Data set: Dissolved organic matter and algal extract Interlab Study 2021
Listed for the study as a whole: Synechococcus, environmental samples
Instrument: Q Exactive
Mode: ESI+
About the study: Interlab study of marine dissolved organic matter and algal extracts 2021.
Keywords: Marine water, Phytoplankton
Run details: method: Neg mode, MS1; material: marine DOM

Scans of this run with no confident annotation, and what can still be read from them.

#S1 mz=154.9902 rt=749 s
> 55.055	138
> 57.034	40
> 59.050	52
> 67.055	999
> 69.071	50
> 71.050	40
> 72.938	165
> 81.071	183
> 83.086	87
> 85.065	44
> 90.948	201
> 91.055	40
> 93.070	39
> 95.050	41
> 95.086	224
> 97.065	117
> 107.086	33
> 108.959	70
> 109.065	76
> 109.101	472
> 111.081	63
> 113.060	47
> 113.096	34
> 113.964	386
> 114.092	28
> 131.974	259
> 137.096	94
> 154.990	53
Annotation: Probably not a sample metabolite as such: iron adduct ion, FeC4H7N2O+. Confidence 0.94.

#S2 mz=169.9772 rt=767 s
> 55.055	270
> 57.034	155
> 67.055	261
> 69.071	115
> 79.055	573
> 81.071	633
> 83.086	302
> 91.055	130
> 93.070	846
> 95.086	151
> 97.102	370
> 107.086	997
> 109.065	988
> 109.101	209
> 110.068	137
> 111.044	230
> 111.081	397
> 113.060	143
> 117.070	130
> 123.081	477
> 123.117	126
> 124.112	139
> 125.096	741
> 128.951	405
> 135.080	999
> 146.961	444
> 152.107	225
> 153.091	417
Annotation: Formula: undetermined. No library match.

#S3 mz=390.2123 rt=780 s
> 57.071	291 = C4H9+
> 69.071	325 = C5H9+
> 71.086	253 = C5H11+
> 81.071	139 = C6H9+
> 83.086	189 = C6H11+
> 85.102	162 = C6H13+
> 89.060	999 = C4H9O2+
> 95.086	267 = C7H11+
> 97.065	266 = C6H9O+
> 97.102	106 = C7H13+
> 99.045	134 = C5H7O2+
> 107.071	107 = C4H11O3+
> 107.086	171 = C8H11+
> 109.065	110 = C7H9O+
> 109.101	417 = C8H13+
> 111.081	103 = C7H11O+
> 113.060	150 = C6H9O2+
> 119.086	94 = C9H11+
> 121.101	190
> 123.080	278
> 123.117	266 = C9H15+
> 125.096	108 = C8H13O+
> 133.086	407
> 137.096	101 = C9H13O+
> 137.132	91 = C10H17+
> 149.023	281 = C8H5O3+
> 149.132	93 = C11H17+
> 195.122	392 = C8H19O5+
Annotation: Best ion formula, uncertain: C18H32NO8+. Confidence 0.78.
